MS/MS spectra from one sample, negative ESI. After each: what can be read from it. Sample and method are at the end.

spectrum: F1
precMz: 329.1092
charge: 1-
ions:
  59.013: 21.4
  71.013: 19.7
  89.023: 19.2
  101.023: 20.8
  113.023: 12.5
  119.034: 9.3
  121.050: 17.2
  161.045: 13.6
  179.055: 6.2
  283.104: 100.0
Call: The ion is C11H21O11-. Elutes at 483 s. Energy setting: 30.
Peak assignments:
  59.013 C2H3O2-
  71.013 C3H3O2-
  89.023 C3H5O3-
  101.023 C4H5O3-
  113.023 C5H5O3-
  119.034 C4H7O4-
  121.050 C4H9O4-
  161.045 C6H9O5- (loss of C5H12O6)
  179.055 C6H11O6- (loss of C5H10O5)

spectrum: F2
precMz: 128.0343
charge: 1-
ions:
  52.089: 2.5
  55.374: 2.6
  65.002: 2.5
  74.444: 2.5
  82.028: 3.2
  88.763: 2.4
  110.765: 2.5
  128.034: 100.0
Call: The ion is C5H6NO3-. A better scan would help confirm this. Elutes at 483 s. Energy setting: 30.

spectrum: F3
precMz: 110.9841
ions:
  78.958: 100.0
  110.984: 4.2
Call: [M-H]- of CH5O4P; best candidate, uncertain: Methyl dihydrogen phosphate, COP(=O)(O)O. A better scan would help confirm this. Elutes at 484 s. Energy setting: 30.
Peak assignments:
  78.958 O3P- (loss of CH4O)
  110.984 CH4O4P- precursor
Structure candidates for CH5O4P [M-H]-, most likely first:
  Methyl dihydrogen phosphate, COP(=O)(O)O (0.69)
  something else (0.31)

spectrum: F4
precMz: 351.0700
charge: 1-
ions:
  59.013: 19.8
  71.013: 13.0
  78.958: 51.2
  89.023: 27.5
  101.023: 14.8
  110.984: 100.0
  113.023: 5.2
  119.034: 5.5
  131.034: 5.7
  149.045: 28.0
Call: Tentative formulas, best first: C9H20O12P-, score 0.56; C10H16N4O8P-, score 0.42. The first would be C9H21O12P as [M-H]-. If C9H20O12P-: peaks explained: 149.045 C5H9O5-, 131.034 C5H7O4-, 119.034 C4H7O4-, 113.023 C5H5O3-, 110.984 CH4O4P-, 101.023 C4H5O3-, 89.023 C3H5O3-, 78.958 O3P-, 71.013 C3H3O2-, 59.013 C2H3O2-. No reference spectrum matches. Elutes at 485 s. Energy setting: 30.

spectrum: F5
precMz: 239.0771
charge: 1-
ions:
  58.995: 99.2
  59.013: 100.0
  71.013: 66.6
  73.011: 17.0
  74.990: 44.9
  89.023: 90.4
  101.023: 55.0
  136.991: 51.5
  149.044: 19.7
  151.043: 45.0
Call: Best ion formula, uncertain: C8H15O8-. Elutes at 485 s. Energy setting: 30.
Peak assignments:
  59.013 C2H3O2- (loss of C6H12O6)
  71.013 C3H3O2- (loss of C5H12O6)
  89.023 C3H5O3- (loss of C5H10O5)
  101.023 C4H5O3- (loss of C4H10O5)
  149.044 C5H9O5- (loss of C3H6O3)

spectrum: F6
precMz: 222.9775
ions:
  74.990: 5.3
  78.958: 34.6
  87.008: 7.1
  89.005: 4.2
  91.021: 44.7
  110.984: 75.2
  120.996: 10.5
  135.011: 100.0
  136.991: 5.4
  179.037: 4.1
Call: The ion is C2H9O8P2-. Some main peaks are unassigned, so the spectrum may be mixed. The spectrum may be mixed. Elutes at 485 s. Energy setting: 30.

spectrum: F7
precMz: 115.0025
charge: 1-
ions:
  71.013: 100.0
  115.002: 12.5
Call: Ion C4H3O4-, likely [M-H]- of C4H4O4; structure open. A better scan would help confirm this. Elutes at 486 s. Energy setting: 30.
Peak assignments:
  71.013 C3H3O2- (loss of CO2)
  115.002 C4H3O4- precursor
Structure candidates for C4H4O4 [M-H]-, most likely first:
  Fumaric acid, O=C(O)C=CC(=O)O (0.33)
  3-hydroxy-4-oxobut-2-enoic acid, O=CC(O)=CC(=O)O (0.03)
  something else (0.64)

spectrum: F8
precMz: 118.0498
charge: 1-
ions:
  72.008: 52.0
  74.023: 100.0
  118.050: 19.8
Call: C4H9NO3, seen as [M-H]-; assigned to threonine, CC(O)C(N)C(=O)O. Elutes at 486 s. Energy setting: 30.
Peak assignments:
  72.008 C2H2NO2- (loss of C2H6O)
  74.023 C2H4NO2- glycinate
  118.050 C4H8NO3- precursor
Structure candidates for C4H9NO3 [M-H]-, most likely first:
  threonine, CC(O)C(N)C(=O)O (0.93)
  something else (0.07)

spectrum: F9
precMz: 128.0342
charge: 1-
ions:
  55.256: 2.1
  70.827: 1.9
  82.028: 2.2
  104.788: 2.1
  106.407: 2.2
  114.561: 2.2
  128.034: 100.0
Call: The ion is C5H6NO3-. A better scan would help confirm this. Elutes at 486 s. Energy setting: 30.

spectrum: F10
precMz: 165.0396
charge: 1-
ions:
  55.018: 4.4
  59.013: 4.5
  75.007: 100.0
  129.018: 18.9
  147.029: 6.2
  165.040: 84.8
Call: [M-H]- of C5H10O6, probably Xylonic acid, O=C(O)C(O)C(O)C(O)CO. Elutes at 487 s. Energy setting: 30.
Peak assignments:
  55.018 C3H3O- (loss of C2H6O5)
  59.013 C2H3O2- acetate or sugar cross-ring ion
  75.007 C2H3O3- (loss of C3H6O3)
  129.018 C5H5O4- (loss of 2 H2O)
  147.029 C5H7O5- (loss of H2O)
  165.040 C5H9O6- precursor
Structure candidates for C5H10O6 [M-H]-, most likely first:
  Xylonic acid, O=C(O)C(O)C(O)C(O)CO (0.78)
  something else (0.22)

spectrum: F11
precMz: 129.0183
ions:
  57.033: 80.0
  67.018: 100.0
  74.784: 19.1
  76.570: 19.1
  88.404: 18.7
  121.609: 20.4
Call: The ion is C5H5O4-. Elutes at 488 s. Energy setting: 30.
Peak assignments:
  57.033 C3H5O- (loss of C2O3)
  67.018 C4H3O- (loss of CH2O3)

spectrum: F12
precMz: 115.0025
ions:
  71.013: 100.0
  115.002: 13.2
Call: Ion C4H3O4-, likely [M-H]- of C4H4O4; structure open. A better scan would help confirm this. Elutes at 489 s. Energy setting: 30.
Peak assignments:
  71.013 C3H3O2- (loss of CO2)
  115.002 C4H3O4- precursor
Structure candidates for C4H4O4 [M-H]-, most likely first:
  Fumaric acid, O=C(O)C=CC(=O)O (0.33)
  3-hydroxy-4-oxobut-2-enoic acid, O=CC(O)=CC(=O)O (0.03)
  something else (0.64)

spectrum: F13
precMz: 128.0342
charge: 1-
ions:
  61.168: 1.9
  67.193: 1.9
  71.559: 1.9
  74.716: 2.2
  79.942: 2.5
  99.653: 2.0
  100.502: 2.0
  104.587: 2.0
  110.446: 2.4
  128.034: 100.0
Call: The ion is C5H6NO3-. A better scan would help confirm this. Elutes at 490 s. Energy setting: 30.

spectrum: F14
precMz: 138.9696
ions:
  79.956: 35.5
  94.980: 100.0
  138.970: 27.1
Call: [M-H]- of C2H4O5S, probably Sulfoacetic acid, O=C(O)CS(=O)(=O)O. Elutes at 491 s. Energy setting: 30.
Peak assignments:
  94.980 CH3O3S- (loss of CO2)
  138.970 C2H3O5S- precursor
Structure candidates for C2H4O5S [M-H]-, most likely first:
  Sulfoacetic acid, O=C(O)CS(=O)(=O)O (0.77)
  something else (0.23)

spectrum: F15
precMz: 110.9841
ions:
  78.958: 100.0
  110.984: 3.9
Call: [M-H]- of CH5O4P; best candidate, uncertain: Methyl dihydrogen phosphate, COP(=O)(O)O. A better scan would help confirm this. Elutes at 491 s. Energy setting: 30.
Peak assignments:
  78.958 O3P- (loss of CH4O)
  110.984 CH4O4P- precursor
Structure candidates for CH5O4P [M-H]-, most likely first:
  Methyl dihydrogen phosphate, COP(=O)(O)O (0.69)
  something else (0.31)

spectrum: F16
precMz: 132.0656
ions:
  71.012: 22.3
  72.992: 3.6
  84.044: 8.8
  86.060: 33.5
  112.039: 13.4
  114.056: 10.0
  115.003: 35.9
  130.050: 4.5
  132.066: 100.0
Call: The ion is C5H10NO3-. Elutes at 492 s. Energy setting: 30.
Peak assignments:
  71.012 C3H3O2- (loss of C2H7NO)
  72.992 C2HO3- (loss of C3H9N)
  84.044 C4H6NO- (loss of CH4O2)
  86.060 C4H8NO- (loss of CH2O2)
  114.056 C5H8NO2- (loss of H2O)
  132.066 C5H10NO3- precursor

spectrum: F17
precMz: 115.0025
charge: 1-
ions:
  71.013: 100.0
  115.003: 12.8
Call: Ion C4H3O4-, likely [M-H]- of C4H4O4; structure open. A better scan would help confirm this. Elutes at 493 s. Energy setting: 30.
Peak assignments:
  71.013 C3H3O2- (loss of CO2)
  115.003 C4H3O4- precursor
Structure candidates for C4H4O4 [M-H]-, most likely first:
  Fumaric acid, O=C(O)C=CC(=O)O (0.31)
  3-hydroxy-4-oxobut-2-enoic acid, O=CC(O)=CC(=O)O (0.03)
  2-methyl-3-oxooxirane-2-carboxylic acid, CC1(C(=O)O)OC1=O (0.03)
  something else (0.63)

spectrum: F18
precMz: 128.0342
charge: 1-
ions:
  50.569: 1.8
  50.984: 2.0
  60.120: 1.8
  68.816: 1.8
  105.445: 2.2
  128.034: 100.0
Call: The ion is C5H6NO3-. A better scan would help confirm this. Elutes at 494 s. Energy setting: 30.

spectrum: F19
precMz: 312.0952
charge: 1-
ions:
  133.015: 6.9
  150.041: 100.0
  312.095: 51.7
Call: Mass differences fit C6H10O5 to 150.041. No formula scored well. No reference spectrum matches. Elutes at 494 s. Energy setting: 30.

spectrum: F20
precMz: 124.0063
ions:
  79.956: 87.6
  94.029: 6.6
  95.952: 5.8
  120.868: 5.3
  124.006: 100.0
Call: Best ion formula, uncertain: C2H6NO3S-. Elutes at 494 s. Energy setting: 30.
Structure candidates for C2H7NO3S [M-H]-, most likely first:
  Taurine, NCCS(=O)(=O)O (0.47)
  something else (0.53)

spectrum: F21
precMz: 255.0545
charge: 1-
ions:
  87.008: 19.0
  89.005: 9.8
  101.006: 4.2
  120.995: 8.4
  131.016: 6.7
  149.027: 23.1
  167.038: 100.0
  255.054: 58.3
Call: Ion C8H15O7S-, likely [M-H]- of C8H16O7S; structure open. Elutes at 495 s. Energy setting: 30.
Peak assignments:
  87.008 C3H3O3- (loss of C5H12O4S)
  89.005 C3H5OS- (loss of C5H10O6)
  101.006 C4H5OS- (loss of C4H10O6)
  120.995 C3H5O3S- (loss of C5H10O4)
  131.016 C5H7O2S- (loss of C3H8O5)
  149.027 C5H9O3S- (loss of C3H6O4)
  167.038 C5H11O4S- (loss of C3H4O3)
  255.054 C8H15O7S- precursor
Structure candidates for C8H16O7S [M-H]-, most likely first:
  O=C(O)C(O)CSCC(O)C(O)C(O)CO (in silico) (0.20)
  something else (0.80)

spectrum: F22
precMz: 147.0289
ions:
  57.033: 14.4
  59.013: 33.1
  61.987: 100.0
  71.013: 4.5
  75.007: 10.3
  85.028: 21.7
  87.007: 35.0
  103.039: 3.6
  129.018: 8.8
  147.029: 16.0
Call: The ion is C5H7O5-. Elutes at 495 s. Energy setting: 30.
Peak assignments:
  57.033 C3H5O- (loss of C2H2O4)
  59.013 C2H3O2- (loss of C3H4O3)
  71.013 C3H3O2- (loss of C2H4O3)
  75.007 C2H3O3- (loss of C3H4O2)
  85.028 C4H5O2- (loss of CH2O3)
  87.007 C3H3O3- (loss of C2H4O2)
  129.018 C5H5O4- (loss of H2O)
  147.029 C5H7O5- precursor

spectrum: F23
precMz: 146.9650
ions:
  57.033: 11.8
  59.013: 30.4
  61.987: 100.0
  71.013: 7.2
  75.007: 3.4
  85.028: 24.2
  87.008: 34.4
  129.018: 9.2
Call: No formula scored well. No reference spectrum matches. The spectrum may be mixed. Elutes at 496 s. Energy setting: 30.

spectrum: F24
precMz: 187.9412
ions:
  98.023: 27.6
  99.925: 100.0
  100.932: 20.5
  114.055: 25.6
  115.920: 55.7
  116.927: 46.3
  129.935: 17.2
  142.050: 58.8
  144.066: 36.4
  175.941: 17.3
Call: Likely inorganic or metal-containing ion. Elutes at 496 s. Energy setting: 30.

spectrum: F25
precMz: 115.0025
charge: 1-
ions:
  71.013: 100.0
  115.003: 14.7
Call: Ion C4H3O4-, likely [M-H]- of C4H4O4; structure open. A better scan would help confirm this. Elutes at 496 s. Energy setting: 30.
Peak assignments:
  71.013 C3H3O2- (loss of CO2)
  115.003 C4H3O4- precursor
Structure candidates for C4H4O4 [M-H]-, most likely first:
  Fumaric acid, O=C(O)C=CC(=O)O (0.33)
  3-hydroxy-4-oxobut-2-enoic acid, O=CC(O)=CC(=O)O (0.03)
  something else (0.64)

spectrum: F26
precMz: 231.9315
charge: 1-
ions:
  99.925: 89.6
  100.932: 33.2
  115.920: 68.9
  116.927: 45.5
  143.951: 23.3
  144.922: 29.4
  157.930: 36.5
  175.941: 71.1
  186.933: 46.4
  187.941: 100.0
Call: Likely inorganic or metal-containing ion. Elutes at 498 s. Energy setting: 30.

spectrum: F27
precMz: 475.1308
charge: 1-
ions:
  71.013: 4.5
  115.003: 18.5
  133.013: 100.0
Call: Best ion formula, uncertain: C16H27O16-. Elutes at 498 s. Energy setting: 30.
Peak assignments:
  71.013 C3H3O2-
  115.003 C4H3O4-
  133.013 C4H5O5-

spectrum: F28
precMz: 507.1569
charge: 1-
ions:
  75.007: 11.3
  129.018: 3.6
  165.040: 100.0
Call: By mass alone: 75.007 C2H3O3-. Tentative formulas, best first: C18H27N4O13-, score 0.22. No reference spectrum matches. Elutes at 498 s. Energy setting: 30.

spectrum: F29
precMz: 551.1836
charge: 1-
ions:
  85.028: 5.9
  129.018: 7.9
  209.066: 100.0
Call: Tentative formulas, best first: C20H31N4O14-, score 0.18. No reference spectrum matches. Elutes at 499 s. Energy setting: 30.

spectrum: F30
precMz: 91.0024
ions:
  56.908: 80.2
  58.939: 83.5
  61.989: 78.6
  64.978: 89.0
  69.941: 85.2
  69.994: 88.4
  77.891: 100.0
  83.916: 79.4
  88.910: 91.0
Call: Likely inorganic or metal-containing ion. Elutes at 499 s. Energy setting: 30.

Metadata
Organism: Arabidopsis thaliana
MS platform: Thermo Q Exactive HF hybrid Orbitrap
Preparation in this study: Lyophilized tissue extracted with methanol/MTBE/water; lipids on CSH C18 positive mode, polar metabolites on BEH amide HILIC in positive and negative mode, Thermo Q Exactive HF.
Method: HILIC amide, negative mode
Material: plant tissue
Data set: Arabidopsis Nit1 knockout metabolomics
